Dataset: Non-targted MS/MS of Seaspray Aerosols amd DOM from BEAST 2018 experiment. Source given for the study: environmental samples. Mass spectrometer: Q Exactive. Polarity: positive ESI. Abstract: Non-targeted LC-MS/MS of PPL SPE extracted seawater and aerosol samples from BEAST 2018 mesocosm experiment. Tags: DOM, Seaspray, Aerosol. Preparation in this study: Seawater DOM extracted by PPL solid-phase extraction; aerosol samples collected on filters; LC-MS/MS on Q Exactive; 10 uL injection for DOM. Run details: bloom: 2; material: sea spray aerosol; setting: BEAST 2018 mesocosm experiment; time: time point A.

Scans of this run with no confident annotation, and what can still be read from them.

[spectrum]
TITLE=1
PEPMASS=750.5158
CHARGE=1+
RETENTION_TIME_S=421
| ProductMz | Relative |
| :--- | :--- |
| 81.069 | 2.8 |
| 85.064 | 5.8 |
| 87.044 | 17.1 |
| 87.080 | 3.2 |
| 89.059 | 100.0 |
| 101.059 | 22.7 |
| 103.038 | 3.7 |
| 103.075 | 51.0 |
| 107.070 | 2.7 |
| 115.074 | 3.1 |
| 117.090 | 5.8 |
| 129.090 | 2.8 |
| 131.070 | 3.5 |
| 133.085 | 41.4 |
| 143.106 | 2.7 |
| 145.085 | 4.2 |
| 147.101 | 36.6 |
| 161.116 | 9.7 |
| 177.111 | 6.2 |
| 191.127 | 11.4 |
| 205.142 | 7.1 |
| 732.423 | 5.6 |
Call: By mass alone: 161.116 C8H17O3+, 147.101 C7H15O3+, 133.085 C6H13O3+, 117.090 C6H13O2+, 103.075 C5H11O2+, 101.059 C5H9O2+, 89.059 C4H9O2+, 87.044 C4H7O2+, 85.064 C5H9O+. Commonly read as 133.085 (polyethylene glycol unit), 89.059 (polyethylene glycol unit), though other structures fit.

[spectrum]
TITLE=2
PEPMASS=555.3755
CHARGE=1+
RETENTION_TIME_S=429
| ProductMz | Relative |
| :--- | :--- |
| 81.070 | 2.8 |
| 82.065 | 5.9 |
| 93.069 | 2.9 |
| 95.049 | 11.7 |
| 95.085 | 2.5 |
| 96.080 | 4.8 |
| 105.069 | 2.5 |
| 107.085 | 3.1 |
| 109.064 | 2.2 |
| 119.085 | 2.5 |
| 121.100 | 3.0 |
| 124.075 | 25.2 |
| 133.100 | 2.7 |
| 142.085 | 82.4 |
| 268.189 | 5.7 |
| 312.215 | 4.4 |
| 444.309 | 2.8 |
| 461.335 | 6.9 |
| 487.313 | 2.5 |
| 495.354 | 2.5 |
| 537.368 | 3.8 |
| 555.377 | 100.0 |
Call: Tentative composition C33H51N2O5+.
Assigned peaks: 555.377 precursor; 461.335 C27H45N2O4+; 312.215 C17H30NO4+; 268.189 C15H26NO3+; 142.085 C7H12NO2+; 124.075 C7H10NO+; 96.080 C6H10N+; 95.049 C6H7O+; 82.065 C5H8N+

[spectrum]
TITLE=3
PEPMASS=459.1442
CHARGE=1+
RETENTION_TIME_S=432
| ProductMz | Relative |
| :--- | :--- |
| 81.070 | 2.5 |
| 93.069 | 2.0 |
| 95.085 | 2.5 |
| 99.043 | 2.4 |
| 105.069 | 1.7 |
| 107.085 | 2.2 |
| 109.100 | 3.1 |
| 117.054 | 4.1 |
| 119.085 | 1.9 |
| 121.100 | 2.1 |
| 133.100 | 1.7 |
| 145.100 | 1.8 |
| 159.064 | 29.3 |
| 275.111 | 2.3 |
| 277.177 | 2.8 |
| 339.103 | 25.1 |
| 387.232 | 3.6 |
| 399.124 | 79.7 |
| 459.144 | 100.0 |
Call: Likely formula C18H28O12 ([M+Na]+, ion C18H28NaO12+).
Assigned peaks: 459.144 precursor; 399.124 C16H24NaO10+; 339.103 C14H20NaO8+; 159.064 C7H11O4+; 117.054 C5H9O3+

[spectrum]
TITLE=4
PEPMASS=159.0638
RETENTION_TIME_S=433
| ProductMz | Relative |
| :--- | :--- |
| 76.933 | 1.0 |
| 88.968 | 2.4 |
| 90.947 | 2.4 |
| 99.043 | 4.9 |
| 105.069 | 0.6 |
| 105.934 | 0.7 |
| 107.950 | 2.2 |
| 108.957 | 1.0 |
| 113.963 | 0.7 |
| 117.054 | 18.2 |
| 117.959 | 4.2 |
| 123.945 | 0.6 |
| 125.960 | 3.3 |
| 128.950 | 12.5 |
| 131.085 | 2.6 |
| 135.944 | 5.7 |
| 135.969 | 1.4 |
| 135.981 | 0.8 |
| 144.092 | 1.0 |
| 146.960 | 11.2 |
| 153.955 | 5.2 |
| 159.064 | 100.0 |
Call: Reads as inorganic or metal-containing ion. A better scan would help confirm this.

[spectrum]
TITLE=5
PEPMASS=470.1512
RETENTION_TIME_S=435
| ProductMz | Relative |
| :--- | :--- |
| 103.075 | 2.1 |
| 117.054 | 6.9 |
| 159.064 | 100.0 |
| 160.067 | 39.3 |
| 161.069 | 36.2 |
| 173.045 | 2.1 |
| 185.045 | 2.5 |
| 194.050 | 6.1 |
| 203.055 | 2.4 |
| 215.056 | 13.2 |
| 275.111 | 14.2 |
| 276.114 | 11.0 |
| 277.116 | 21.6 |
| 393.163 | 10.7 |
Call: By mass alone: 159.064 C7H11O4+, 117.054 C5H9O3+.

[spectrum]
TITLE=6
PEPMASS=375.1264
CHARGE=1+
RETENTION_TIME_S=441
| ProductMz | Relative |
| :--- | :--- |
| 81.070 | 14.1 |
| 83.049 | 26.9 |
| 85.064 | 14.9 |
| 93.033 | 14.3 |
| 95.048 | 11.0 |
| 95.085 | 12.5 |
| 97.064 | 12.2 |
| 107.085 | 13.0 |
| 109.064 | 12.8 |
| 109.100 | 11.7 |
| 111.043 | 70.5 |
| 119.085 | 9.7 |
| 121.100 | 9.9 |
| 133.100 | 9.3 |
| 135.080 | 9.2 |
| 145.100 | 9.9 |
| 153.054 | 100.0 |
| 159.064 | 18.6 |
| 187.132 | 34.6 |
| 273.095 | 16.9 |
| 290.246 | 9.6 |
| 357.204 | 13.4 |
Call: Tentative composition C16H23O10+.
Assigned peaks: 273.095 C12H17O7+; 187.132 C10H19O3+; 159.064 C7H11O4+; 153.054 C8H9O3+; 145.100 C11H13+; 135.080 C9H11O+; 133.100 C10H13+; 121.100 C9H13+; 119.085 C9H11+; 111.043 C6H7O2+; 109.100 C8H13+; 109.064 C7H9O+; 107.085 C8H11+; 97.064 C6H9O+; 95.085 C7H11+; 95.048 C6H7O+; 93.033 C6H5O+; 85.064 C5H9O+; 83.049 C5H7O+; 81.070 C6H9+

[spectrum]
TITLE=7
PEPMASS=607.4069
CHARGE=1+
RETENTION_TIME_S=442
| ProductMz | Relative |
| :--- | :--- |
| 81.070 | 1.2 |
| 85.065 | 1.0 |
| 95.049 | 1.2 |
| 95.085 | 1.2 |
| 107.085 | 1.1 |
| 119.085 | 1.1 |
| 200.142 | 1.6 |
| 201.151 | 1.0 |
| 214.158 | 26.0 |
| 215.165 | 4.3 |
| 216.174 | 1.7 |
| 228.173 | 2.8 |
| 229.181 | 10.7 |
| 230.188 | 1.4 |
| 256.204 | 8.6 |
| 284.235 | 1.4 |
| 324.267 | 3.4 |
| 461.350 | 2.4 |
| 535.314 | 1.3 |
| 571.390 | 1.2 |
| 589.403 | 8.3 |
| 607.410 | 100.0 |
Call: Formula candidates: C37H55N2O5+, score 0.47.

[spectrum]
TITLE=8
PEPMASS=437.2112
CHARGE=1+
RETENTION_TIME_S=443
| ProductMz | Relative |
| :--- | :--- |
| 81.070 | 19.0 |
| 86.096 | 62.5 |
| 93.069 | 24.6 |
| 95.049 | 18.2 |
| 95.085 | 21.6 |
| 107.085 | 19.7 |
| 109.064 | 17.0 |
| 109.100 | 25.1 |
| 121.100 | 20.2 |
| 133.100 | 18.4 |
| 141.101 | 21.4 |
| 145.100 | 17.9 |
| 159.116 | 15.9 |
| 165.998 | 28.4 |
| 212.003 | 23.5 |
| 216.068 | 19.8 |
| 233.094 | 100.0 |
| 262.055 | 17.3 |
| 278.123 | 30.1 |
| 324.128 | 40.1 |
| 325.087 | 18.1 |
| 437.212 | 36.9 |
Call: By mass alone: 159.116 C12H15+, 145.100 C11H13+, 141.101 C7H13N2O+, 133.100 C10H13+, 121.100 C9H13+, 109.100 C8H13+, 109.064 C7H9O+, 107.085 C8H11+, 95.085 C7H11+, 95.049 C6H7O+, 93.069 C7H9+, 86.096 C5H12N+, 81.070 C6H9+. Commonly read as 86.096 (leucine or isoleucine immonium), though other structures fit. Formula candidates: C19H29N6O6+, score 0.12; C19H37N2O5S2+, score 0.08.

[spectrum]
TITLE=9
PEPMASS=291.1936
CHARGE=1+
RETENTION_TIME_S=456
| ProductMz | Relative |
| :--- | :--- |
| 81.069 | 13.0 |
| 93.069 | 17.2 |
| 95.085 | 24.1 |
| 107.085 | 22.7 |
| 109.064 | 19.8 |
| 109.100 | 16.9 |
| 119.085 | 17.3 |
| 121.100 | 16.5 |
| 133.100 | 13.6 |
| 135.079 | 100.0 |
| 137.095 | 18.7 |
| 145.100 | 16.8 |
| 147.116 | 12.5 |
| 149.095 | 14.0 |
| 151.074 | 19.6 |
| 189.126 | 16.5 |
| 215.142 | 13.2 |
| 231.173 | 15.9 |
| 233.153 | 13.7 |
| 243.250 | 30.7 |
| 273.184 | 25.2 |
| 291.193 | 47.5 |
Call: Likely formula C18H26O3 ([M+H]+, ion C18H27O3+).
Structure candidates for C18H26O3 [M+H]+, most likely first: 15,16-bisnor-13-oxo-8(17),11Elabdadien-19-oic acid, C=C1CCC2C(C)(C(=O)O)CCCC2(C)C1C=CC(C)=O, p=0.09; CC(=O)C=CC=C(C)C=CC12OC1(C)CC(O)CC2(C)C (in silico), p=0.04; none of these, p=0.87
Assigned peaks: 291.193 precursor; 273.184 C18H25O2+; 233.153 C15H21O2+; 231.173 C16H23O+; 215.142 C15H19O+; 189.126 C13H17O+; 151.074 C9H11O2+; 149.095 C10H13O+; 147.116 C11H15+; 145.100 C11H13+; 137.095 C9H13O+; 135.079 C9H11O+; 133.100 C10H13+; 121.100 C9H13+; 119.085 C9H11+; 109.100 C8H13+; 109.064 C7H9O+; 107.085 C8H11+; 95.085 C7H11+; 93.069 C7H9+; 81.069 C6H9+

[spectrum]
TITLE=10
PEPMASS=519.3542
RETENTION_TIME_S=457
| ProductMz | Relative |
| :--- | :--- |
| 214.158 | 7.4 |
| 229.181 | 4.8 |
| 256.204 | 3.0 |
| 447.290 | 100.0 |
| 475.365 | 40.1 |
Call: Tentative composition C33H47N2O3+. A better scan would help confirm this.
Assigned peaks: 475.365 C32H47N2O+; 447.290 C33H37N+•; 214.158 C15H20N+

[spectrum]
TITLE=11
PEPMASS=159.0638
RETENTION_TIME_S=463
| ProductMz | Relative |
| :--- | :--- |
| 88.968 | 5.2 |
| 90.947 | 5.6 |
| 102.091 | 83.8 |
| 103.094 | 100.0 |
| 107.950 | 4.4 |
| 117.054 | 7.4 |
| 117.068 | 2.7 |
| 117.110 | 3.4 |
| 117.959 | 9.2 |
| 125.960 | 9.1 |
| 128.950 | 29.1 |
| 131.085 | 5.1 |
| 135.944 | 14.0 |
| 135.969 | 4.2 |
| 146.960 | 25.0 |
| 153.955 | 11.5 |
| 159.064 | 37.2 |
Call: Reads as inorganic or metal-containing ion. A better scan would help confirm this.

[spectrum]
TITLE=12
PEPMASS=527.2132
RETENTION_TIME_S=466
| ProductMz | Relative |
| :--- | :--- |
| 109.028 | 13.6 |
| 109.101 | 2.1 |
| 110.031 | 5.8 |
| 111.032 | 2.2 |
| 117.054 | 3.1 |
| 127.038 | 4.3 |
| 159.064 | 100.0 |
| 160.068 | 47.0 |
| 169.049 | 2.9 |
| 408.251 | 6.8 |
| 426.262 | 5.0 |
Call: By mass alone: 159.064 C7H11O4+, 109.028 C6H5O2+.

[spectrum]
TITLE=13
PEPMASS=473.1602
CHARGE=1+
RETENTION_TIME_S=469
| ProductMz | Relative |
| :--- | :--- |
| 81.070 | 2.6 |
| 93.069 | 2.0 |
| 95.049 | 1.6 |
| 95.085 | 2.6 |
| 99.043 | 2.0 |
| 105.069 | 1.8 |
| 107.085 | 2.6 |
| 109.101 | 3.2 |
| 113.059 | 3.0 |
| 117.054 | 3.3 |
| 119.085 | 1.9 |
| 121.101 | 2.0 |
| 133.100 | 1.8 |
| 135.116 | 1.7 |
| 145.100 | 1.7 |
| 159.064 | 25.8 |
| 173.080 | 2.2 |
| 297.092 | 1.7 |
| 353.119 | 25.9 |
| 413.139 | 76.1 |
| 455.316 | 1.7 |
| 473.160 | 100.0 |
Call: Tentatively CC(=O)OCC(COC(C)=O)OCC(COC(COC(C)=O)COC(C)=O)OC(C)=O or a related isomer (C19H30O12, [M+Na]+).
Structure candidates for C19H30O12 [M+Na]+, most likely first: CC(=O)OCC(COC(C)=O)OCC(COC(COC(C)=O)COC(C)=O)OC(C)=O, p=0.22; CC(=O)OCC(COCC(COC(C)=O)OC(COC(C)=O)COC(C)=O)OC(C)=O, p=0.12; CC(=O)OCC(COCC(COCC(COC(C)=O)OC(C)=O)OC(C)=O)OC(C)=O (in silico), p=0.03; CC(=O)OCC(COCC(COC(C)=O)OC(C)=O)OCC(COC(C)=O)OC(C)=O (in silico), p=0.03; none of these, p=0.60
Assigned peaks: 473.160 precursor; 413.139 C17H26NaO10+; 353.119 C15H22NaO8+; 159.064 C7H11O4+; 117.054 C5H9O3+; 109.101 C8H13+

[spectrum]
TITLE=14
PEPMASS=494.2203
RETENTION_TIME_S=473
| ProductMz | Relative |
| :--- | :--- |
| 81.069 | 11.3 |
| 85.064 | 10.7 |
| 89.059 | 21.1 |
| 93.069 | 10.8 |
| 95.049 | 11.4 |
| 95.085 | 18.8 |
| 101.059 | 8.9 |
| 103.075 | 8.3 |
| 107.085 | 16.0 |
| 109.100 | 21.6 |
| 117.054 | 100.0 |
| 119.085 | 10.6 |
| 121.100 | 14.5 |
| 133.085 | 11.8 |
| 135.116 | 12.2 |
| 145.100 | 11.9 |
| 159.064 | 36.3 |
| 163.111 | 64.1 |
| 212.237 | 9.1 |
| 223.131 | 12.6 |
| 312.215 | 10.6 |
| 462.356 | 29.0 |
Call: Tentative composition C21H36NO12+.
Assigned peaks: 312.215 C17H30NO4+; 223.131 C13H19O3+; 163.111 C11H15O+; 159.064 C7H11O4+; 145.100 C11H13+; 135.116 C10H15+; 133.085 C6H13O3+; 121.100 C9H13+; 119.085 C9H11+; 117.054 C5H9O3+; 109.100 C8H13+; 107.085 C8H11+; 103.075 C5H11O2+; 101.059 C5H9O2+; 95.085 C7H11+; 95.049 C6H7O+; 93.069 C7H9+; 89.059 C4H9O2+; 85.064 C5H9O+; 81.069 C6H9+

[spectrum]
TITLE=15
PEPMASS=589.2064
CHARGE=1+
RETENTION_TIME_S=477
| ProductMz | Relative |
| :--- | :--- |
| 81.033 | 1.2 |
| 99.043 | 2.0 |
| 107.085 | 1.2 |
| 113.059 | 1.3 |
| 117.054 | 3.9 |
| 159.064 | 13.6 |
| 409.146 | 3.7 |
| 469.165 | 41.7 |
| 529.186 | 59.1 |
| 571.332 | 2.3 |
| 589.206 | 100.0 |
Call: Tentatively CC(=O)OCC(COCC(COC(C)=O)OC(COCC(COC(C)=O)OC(C)=O)COC(C)=O)OC(C)=O or a related isomer (C24H38O15, [M+Na]+).
Structure candidates for C24H38O15 [M+Na]+, most likely first: CC(=O)OCC(COCC(COC(C)=O)OC(COCC(COC(C)=O)OC(C)=O)COC(C)=O)OC(C)=O, p=0.13; CC(=O)OCC(COC(C)=O)OCC(COC(COC(C)=O)COC(C)=O)OCC(COC(C)=O)OC(C)=O, p=0.07; CC(=O)OCC(COCC(COCC(COC(C)=O)OC(C)=O)OCC(COC(C)=O)OC(C)=O)OC(C)=O (in silico), p=0.06; none of these, p=0.74
Assigned peaks: 589.206 precursor; 529.186 C22H34NaO13+; 469.165 C20H30NaO11+; 159.064 C7H11O4+; 117.054 C5H9O3+

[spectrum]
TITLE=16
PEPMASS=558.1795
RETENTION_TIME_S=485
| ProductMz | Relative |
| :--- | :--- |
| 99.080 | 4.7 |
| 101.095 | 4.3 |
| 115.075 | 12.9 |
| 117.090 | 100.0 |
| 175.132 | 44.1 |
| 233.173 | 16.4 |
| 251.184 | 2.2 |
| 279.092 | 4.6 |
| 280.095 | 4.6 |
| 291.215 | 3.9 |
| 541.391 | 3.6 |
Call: By mass alone: 117.090 C6H13O2+, 115.075 C6H11O2+.

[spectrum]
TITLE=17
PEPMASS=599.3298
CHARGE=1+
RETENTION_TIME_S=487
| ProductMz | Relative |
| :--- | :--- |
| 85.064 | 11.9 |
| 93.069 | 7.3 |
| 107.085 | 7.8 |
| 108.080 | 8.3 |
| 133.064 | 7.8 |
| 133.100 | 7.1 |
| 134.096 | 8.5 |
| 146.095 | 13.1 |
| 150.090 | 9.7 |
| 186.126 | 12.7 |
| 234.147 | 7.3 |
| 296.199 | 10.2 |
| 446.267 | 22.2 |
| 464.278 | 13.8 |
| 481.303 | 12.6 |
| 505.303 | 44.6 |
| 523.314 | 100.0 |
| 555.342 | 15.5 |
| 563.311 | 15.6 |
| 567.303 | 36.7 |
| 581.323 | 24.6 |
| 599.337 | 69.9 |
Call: Precursor loses CH4O to 567.303. Formula candidates: C33H47N2O8+, score 0.54. The first would be C33H46N2O8 as [M+H]+. Assuming C33H47N2O8+: main product ions: 567.303 C32H43N2O7+, 523.314 C31H43N2O5+, 505.303 C31H41N2O4+, 481.303 C29H41N2O4+, 446.267 C29H36NO3+, 296.199 C20H26NO+, 234.147 C14H20NO2+, 186.126 C13H16N+, 150.090 C9H12NO+, 146.095 C10H12N+, 134.096 C9H12N+, 133.100 C10H13+, 133.064 C9H9O+, 108.080 C7H10N+, 107.085 C8H11+, 93.069 C7H9+, 85.064 C5H9O+.

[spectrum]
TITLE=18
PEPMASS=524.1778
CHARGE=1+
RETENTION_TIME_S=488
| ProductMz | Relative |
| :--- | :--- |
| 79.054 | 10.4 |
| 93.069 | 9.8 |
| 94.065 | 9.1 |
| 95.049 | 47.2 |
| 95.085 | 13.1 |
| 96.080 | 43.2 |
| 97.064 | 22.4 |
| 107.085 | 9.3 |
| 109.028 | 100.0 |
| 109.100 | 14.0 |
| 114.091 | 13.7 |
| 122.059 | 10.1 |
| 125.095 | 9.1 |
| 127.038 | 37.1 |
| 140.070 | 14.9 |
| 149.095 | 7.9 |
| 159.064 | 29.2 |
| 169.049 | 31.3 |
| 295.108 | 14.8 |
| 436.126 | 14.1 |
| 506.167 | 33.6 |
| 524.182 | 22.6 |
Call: Precursor loses H2O to 506.167. Formula candidates: C30H26N3O6+, score 0.68. The first would be C30H25N3O6 as [M+H]+. Assuming C30H26N3O6+: fragments: 506.167 C30H24N3O5+, 436.126 C26H18N3O4+, 169.049 C8H9O4+, 159.064 C7H11O4+, 149.095 C10H13O+, 140.070 C7H10NO2+, 127.038 C6H7O3+, 125.095 C8H13O+, 122.059 C7H8NO+, 114.091 C6H12NO+, 109.100 C8H13+, 109.028 C6H5O2+, 107.085 C8H11+, 97.064 C6H9O+, 96.080 C6H10N+, 95.085 C7H11+, 95.049 C6H7O+, 94.065 C6H8N+, 93.069 C7H9+, 79.054 C6H7+.

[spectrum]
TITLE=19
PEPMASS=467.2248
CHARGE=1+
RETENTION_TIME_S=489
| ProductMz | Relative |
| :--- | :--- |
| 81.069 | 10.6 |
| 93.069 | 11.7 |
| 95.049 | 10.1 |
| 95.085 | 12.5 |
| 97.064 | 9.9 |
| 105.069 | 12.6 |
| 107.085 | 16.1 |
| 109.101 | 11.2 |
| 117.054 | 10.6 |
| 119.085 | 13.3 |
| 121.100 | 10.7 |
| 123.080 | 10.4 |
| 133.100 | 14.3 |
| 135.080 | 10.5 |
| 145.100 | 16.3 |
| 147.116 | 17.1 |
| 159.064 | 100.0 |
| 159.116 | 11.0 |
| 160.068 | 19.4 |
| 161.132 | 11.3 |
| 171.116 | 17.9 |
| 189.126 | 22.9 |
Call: Tentative composition C24H35O9+.
Assigned peaks: 189.126 C13H17O+; 171.116 C13H15+; 161.132 C12H17+; 159.116 C12H15+; 159.064 C7H11O4+; 147.116 C11H15+; 145.100 C11H13+; 135.080 C9H11O+; 133.100 C10H13+; 123.080 C8H11O+; 121.100 C9H13+; 119.085 C9H11+; 117.054 C5H9O3+; 109.101 C8H13+; 107.085 C8H11+; 105.069 C8H9+; 97.064 C6H9O+; 95.085 C7H11+; 95.049 C6H7O+; 93.069 C7H9+; 81.069 C6H9+

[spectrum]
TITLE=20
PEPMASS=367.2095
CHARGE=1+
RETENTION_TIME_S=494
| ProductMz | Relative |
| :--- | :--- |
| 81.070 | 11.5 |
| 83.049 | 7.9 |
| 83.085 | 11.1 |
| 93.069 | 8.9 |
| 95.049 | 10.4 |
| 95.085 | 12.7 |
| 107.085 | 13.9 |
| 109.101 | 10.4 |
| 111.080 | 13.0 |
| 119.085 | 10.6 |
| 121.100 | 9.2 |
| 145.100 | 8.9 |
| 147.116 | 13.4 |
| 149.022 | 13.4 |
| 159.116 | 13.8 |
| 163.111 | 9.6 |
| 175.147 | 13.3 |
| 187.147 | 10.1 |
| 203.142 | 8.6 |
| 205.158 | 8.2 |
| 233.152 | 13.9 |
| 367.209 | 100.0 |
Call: Likely formula C20H30O6 ([M+H]+, ion C20H31O6+).
Assigned peaks: 367.209 precursor; 233.152 C15H21O2+; 205.158 C14H21O+; 203.142 C14H19O+; 187.147 C14H19+; 175.147 C13H19+; 163.111 C11H15O+; 159.116 C12H15+; 149.022 C8H5O3+; 147.116 C11H15+; 145.100 C11H13+; 121.100 C9H13+; 119.085 C9H11+; 111.080 C7H11O+; 109.101 C8H13+; 107.085 C8H11+; 95.085 C7H11+; 95.049 C6H7O+; 93.069 C7H9+; 83.085 C6H11+; 83.049 C5H7O+; 81.070 C6H9+

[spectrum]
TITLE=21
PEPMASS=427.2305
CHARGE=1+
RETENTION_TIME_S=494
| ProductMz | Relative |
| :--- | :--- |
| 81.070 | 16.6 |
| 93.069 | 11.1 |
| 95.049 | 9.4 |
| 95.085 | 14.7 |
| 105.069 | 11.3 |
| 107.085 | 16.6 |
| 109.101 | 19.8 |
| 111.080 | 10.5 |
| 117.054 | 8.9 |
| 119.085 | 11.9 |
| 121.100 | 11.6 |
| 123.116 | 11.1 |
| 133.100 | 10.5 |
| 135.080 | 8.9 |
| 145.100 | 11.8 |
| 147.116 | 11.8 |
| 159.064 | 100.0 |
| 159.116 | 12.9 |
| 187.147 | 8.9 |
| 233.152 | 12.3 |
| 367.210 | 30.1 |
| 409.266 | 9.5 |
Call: Likely formula C22H34O8 ([M+H]+, ion C22H35O8+).
Assigned peaks: 367.210 C20H31O6+; 233.152 C15H21O2+; 187.147 C14H19+; 159.116 C12H15+; 159.064 C7H11O4+; 147.116 C11H15+; 145.100 C11H13+; 135.080 C9H11O+; 133.100 C10H13+; 123.116 C9H15+; 121.100 C9H13+; 119.085 C9H11+; 117.054 C5H9O3+; 111.080 C7H11O+; 109.101 C8H13+; 107.085 C8H11+; 105.069 C8H9+; 95.085 C7H11+; 95.049 C6H7O+; 93.069 C7H9+; 81.070 C6H9+

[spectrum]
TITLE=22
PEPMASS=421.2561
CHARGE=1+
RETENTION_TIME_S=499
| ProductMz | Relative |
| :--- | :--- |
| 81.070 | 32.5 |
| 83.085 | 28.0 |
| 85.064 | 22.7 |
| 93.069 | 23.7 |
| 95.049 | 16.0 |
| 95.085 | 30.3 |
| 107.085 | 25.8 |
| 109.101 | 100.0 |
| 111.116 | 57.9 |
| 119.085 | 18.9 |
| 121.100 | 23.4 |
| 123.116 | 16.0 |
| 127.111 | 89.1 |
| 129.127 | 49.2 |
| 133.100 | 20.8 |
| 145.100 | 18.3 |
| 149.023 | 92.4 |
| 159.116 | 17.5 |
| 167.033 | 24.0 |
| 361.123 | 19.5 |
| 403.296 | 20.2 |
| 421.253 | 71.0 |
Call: Formula candidates: C24H37O6+, score 0.79. Assuming C24H37O6+: fragments: 167.033 C8H7O4+, 159.116 C12H15+, 149.023 C8H5O3+, 145.100 C11H13+, 133.100 C10H13+, 129.127 C8H17O+, 127.111 C8H15O+, 123.116 C9H15+, 121.100 C9H13+, 119.085 C9H11+, 111.116 C8H15+, 109.101 C8H13+, 107.085 C8H11+, 95.085 C7H11+, 95.049 C6H7O+, 93.069 C7H9+, 85.064 C5H9O+, 83.085 C6H11+, 81.070 C6H9+. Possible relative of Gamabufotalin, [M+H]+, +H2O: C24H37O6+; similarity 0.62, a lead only.
